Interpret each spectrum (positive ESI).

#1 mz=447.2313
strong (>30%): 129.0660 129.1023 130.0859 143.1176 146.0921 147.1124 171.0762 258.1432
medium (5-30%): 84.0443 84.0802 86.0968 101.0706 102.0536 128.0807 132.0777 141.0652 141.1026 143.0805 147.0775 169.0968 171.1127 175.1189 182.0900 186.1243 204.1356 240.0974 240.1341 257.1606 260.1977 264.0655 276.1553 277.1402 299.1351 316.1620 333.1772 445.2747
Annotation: By mass alone: 101.0706 C4H9N2O+, 84.0802 C5H10N+, 84.0443 C4H6NO+. Ranked ion formulas (unconfirmed): C19H32N6NaO5+, score 0.35. Retention 0.3 min.

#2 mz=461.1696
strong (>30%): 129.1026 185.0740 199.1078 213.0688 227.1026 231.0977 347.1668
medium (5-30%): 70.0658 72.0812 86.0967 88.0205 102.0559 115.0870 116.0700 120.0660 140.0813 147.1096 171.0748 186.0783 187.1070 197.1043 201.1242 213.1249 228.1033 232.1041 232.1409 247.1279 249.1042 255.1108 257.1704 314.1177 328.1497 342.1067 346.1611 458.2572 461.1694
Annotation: By mass alone: 120.0660 C4H10NO3+, 116.0700 C5H10NO2+, 70.0658 C4H8N+. Retention 0.4 min.

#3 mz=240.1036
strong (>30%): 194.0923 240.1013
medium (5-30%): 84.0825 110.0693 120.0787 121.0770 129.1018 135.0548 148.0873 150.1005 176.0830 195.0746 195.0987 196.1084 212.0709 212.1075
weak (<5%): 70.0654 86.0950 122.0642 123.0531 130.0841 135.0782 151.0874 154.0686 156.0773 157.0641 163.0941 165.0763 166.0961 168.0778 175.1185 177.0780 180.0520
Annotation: Neutral losses: CO to 212.1075, C2H4 to 212.0709. Ion formula C15H14NO2+; adduct and structure open. This scan alone may not settle the call. Retention 0.6 min.

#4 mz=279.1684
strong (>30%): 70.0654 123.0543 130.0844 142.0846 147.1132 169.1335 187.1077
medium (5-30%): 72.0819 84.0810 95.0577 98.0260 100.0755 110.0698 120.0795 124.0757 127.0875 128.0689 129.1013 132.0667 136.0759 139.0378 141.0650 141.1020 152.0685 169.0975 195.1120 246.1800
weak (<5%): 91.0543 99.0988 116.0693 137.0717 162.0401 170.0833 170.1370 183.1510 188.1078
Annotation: By mass alone: 141.0650 C6H9N2O2+, 84.0810 C5H10N+, 70.0654 C4H8N+. Retention 0.8 min.

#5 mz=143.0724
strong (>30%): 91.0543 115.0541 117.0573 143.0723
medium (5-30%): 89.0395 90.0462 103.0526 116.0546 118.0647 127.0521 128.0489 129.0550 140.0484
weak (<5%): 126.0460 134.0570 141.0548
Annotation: Neutral losses: 3 H2O to 89.0395. By mass alone: 115.0541 C9H7+, 91.0543 C7H7+, 89.0395 C7H5+. Retention 0.9 min.

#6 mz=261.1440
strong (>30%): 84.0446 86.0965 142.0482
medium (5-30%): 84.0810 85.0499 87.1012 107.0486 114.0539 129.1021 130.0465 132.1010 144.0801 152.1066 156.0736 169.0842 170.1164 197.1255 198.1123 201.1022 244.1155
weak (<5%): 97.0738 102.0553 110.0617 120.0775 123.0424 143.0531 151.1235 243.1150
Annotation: Neutral losses: C5H7NO3 to 132.1010. Main product ions: 198.1123 C10H16NO3+, 132.1010 C6H14NO2+, 86.0965 C5H12N+, 84.0446 C4H6NO+. Likely gamma-Glutamylleucine, CC(C)CC(NC(=O)CCC(N)C(=O)O)C(=O)O or a close isomer (C11H20N2O5, [M+H]+). Estimated probability 0.89. Retention 1.1 min.
Structure candidates for C11H20N2O5 [M+H]+, most likely first: gamma-Glutamylleucine, CC(C)CC(NC(=O)CCC(N)C(=O)O)C(=O)O, p=0.47; gamma-Glu-Ile, CCC(C)C(NC(=O)CCC(N)C(=O)O)C(=O)O, p=0.05; CC(C)CC(NC(CCC(N)=O)C(=O)O)C(=O)O, p=0.04; Glu-Leu, CC(C)CC(NC(=O)C(N)CCC(=O)O)C(=O)O, p=0.03; other, p=0.41

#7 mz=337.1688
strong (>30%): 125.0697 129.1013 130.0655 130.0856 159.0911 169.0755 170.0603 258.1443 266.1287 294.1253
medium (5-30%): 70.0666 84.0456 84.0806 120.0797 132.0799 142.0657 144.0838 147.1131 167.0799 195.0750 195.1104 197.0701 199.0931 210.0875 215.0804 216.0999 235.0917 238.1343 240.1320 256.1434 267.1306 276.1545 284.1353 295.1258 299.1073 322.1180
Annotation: By mass alone: 159.0911 C10H11N2+, 130.0655 C9H8N+, 84.0806 C5H10N+. Retention 1.6 min.

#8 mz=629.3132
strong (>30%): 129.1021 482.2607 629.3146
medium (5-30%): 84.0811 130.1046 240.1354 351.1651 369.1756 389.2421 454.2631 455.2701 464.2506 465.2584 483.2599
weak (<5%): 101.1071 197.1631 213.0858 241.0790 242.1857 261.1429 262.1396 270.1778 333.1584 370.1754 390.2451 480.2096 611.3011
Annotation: By mass alone: 84.0811 C5H10N+. Retention 1.7 min.

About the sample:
Source given for the study: food metagenome
Mass spectrometer: maXis
Run details: method: C18 reversed-phase UHPLC, maXis Impact, positive mode; extract: ethanol; material: beef
Data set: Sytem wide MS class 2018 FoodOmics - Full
